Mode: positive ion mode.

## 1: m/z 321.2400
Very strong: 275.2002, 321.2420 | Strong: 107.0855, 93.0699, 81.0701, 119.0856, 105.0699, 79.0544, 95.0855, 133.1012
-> Best ion formula, uncertain: C18H34NaO3+. This spectrum alone may not be enough to confirm it. Confidence 0.56. Retention 10.8 min.
Fragment ions: 321.2420 C18H34NaO3+ precursor | 133.1012 C10H13+ | 119.0856 C9H11+ | 107.0855 C8H11+ | 105.0699 C8H9+ | 95.0855 C7H11+ | 93.0699 C7H9+ | 81.0701 C6H9+ | 79.0544 C6H7+

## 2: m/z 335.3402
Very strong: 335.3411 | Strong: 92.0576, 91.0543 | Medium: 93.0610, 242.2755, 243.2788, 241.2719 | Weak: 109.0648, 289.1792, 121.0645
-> Low-mass fragments fit 109.0648 C7H9O+, 91.0543 C7H7+. Often a marker: 91.0543 (benzyl or tropylium); isomers are possible. Retention 10.8 min.

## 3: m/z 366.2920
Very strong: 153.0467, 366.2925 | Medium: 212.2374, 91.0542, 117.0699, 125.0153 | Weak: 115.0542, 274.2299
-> Best ion formula, uncertain: C23H41ClN+. Confidence 0.76. Retention 10.8 min.
Fragment ions: 366.2925 C23H41ClN+ precursor | 212.2374 C14H30N+ | 153.0467 C9H10Cl+ | 125.0153 C7H6Cl+ | 117.0699 C9H9+ | 91.0542 C7H7+

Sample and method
Species: Solanum lycopersicum
Mass spectrometer: Q Exactive
Preparation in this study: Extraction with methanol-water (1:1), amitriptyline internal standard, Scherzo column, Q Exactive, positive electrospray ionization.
Material: Seedling
Time: 24h
Method: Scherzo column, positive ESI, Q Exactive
Extract: methanol-water (1:1)
Dataset: Tomato Endophyte Positive Mode
Tags: Tomato, Endophyte
Accession: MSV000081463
